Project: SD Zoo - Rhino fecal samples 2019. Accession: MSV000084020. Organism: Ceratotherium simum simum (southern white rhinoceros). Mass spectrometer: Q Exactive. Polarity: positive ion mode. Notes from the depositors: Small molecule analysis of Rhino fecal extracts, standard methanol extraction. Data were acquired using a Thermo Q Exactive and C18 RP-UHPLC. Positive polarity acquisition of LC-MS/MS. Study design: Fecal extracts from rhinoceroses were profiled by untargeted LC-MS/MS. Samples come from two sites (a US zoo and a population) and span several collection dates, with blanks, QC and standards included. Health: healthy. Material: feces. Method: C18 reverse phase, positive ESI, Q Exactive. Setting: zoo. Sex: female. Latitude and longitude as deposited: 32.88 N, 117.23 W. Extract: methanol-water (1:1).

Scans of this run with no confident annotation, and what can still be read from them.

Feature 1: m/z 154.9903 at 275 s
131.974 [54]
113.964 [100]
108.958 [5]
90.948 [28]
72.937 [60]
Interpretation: Likely inorganic or metal-containing ion.

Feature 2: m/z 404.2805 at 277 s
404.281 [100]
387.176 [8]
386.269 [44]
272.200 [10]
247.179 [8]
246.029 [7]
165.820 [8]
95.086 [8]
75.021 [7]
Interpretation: Composition C24H38NO4+; not identified further. This scan alone may not settle the call.
Possible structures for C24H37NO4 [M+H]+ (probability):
  10% COC(=O)C1CC23CN(C)CC(CCC4=C2C1CC4)C31CCC(O)(C(C)C)OC1
  90% none of these

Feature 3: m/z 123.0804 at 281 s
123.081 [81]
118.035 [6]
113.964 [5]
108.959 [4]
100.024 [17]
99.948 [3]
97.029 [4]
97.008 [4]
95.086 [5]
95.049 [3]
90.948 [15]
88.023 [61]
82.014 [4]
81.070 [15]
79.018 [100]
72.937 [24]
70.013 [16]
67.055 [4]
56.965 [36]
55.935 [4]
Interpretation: Main product ions: 95.086 C7H11+, 81.070 C6H9+, 79.018 C5H3O+. C8H11O+; most likely C8H10O as [M+H]+. No structure assigned.

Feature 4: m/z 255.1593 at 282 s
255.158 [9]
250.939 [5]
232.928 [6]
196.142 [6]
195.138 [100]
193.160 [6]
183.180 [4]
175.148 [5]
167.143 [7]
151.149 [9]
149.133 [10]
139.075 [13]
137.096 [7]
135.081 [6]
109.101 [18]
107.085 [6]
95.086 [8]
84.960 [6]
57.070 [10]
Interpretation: Main product ions: 195.138 C12H19O2+, 109.101 C8H13+. C14H23O4+; most likely C14H22O4 as [M+H]+. No structure assigned.

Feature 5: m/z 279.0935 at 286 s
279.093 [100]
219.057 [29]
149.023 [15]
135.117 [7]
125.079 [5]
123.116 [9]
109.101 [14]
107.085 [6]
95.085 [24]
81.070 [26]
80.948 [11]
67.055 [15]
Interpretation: Composition C18H16OP+; not identified further.

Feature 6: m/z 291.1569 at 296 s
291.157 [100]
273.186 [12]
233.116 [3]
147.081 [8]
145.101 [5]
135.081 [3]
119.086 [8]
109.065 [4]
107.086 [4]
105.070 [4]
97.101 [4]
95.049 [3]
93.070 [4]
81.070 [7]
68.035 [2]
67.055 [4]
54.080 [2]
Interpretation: Peaks explained: 147.081 C10H11O+, 145.101 C11H13+, 119.086 C9H11+, 93.070 C7H9+, 81.070 C6H9+, 67.055 C5H7+. C15H24NaO4+; most likely C15H24O4 as [M+Na]+. No structure assigned.

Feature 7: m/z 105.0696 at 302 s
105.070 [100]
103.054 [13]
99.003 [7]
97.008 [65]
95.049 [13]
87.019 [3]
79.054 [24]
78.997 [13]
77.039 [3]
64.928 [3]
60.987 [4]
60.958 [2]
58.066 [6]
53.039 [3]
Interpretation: Peaks explained: 79.054 C6H7+, 53.039 C4H5+. Composition C8H9+; not identified further.

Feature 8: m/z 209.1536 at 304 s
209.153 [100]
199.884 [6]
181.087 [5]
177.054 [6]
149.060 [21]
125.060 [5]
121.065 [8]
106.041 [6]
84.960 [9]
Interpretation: Composition C13H21O2+; not identified further. This scan alone may not settle the call.

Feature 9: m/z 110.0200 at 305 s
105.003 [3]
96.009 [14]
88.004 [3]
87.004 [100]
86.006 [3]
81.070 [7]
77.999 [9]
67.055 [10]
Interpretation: Unassigned.

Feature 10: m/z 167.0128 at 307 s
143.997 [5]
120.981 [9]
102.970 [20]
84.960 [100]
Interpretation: Likely inorganic or metal-containing ion.

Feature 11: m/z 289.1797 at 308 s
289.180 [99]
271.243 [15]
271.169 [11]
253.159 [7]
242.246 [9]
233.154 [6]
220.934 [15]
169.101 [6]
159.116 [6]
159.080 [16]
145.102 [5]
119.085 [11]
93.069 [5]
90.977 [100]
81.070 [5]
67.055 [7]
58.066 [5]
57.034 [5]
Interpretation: Composition C18H25O3+; not identified further. This scan alone may not settle the call.

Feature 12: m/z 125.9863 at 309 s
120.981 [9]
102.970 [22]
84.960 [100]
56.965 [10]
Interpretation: Probably not a sample metabolite as such: calcium adduct ion, CaC3H4NO2+.

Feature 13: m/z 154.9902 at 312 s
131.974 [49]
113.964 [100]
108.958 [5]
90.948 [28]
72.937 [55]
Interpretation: Likely inorganic or metal-containing ion.

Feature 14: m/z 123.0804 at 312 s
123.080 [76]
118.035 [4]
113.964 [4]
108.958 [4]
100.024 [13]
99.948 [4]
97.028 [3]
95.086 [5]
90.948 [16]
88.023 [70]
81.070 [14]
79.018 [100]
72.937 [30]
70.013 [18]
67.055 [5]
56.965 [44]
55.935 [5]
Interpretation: Fragments: 81.070 C6H9+, 79.018 C5H3O+, 67.055 C5H7+. C8H11O+; most likely C8H10O as [M+H]+. No structure assigned.

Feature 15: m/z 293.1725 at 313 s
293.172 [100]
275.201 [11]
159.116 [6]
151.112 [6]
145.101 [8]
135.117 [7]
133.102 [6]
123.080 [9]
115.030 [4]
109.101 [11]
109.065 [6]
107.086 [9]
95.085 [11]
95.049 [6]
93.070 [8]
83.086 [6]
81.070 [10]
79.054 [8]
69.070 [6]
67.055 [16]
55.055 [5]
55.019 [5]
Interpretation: C15H26NaO4+; most likely C15H26O4 as [M+Na]+. No structure assigned. This scan alone may not settle the call.

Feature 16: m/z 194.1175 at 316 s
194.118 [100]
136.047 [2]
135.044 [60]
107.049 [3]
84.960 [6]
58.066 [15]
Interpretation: Assigned ions: 135.044 C8H7O2+, 107.049 C7H7O+, 58.066 C3H8N+. Tentatively (4-carboxyphenyl)methyl-trimethylazanium, C[N+](C)(C)Cc1ccc(C(=O)O)cc1 (C11H16NO2, [M]+).
Possible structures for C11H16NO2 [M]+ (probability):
  57% (4-carboxyphenyl)methyl-trimethylazanium, C[N+](C)(C)Cc1ccc(C(=O)O)cc1
  6% (3-carboxyphenyl)methyl-trimethylazanium, C[N+](C)(C)Cc1cccc(C(=O)O)c1
  37% none of these

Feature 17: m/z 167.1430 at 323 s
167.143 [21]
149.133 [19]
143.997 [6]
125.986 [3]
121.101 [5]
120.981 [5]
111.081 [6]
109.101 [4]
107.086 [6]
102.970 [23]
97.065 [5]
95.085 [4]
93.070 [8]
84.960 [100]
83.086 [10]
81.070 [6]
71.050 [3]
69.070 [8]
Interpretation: Fragment formulas: 149.133 C11H17+, 107.086 C8H11+, 93.070 C7H9+, 83.086 C6H11+, 81.070 C6H9+, 69.070 C5H9+. Composition C11H19O+; not identified further. Some main peaks are unassigned, so the spectrum may be mixed.

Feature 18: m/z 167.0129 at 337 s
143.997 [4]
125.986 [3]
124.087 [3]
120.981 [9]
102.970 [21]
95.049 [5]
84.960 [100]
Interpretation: Likely inorganic or metal-containing ion.

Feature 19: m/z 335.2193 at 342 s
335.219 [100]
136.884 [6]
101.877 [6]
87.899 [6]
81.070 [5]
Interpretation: Ion formula probably C18H32NaO4+.

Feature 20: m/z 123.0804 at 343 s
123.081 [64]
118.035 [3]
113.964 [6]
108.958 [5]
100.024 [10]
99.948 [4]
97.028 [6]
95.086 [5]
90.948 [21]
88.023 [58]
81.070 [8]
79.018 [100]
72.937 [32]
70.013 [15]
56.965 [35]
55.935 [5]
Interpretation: Fragments: 95.086 C7H11+, 81.070 C6H9+, 79.018 C5H3O+. C8H11O+; most likely C8H10O as [M+H]+. No structure assigned.

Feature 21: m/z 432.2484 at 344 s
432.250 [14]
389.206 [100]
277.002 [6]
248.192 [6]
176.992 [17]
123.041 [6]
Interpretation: Assigned ions: 389.206 C17H35NaO6P+, 176.992 C3H7NaO5P+, 123.041 C5H8NaO2+. Ion formula probably C19H40NNaO6P+.

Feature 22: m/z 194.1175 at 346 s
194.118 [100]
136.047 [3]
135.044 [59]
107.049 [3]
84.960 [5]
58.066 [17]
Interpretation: Fragments: 135.044 C8H7O2+, 107.049 C7H7O+, 58.066 C3H8N+. Tentatively (4-carboxyphenyl)methyl-trimethylazanium, C[N+](C)(C)Cc1ccc(C(=O)O)cc1 (C11H16NO2, [M]+).
Possible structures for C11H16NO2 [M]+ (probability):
  57% (4-carboxyphenyl)methyl-trimethylazanium, C[N+](C)(C)Cc1ccc(C(=O)O)cc1
  6% (3-carboxyphenyl)methyl-trimethylazanium, C[N+](C)(C)Cc1cccc(C(=O)O)c1
  37% none of these
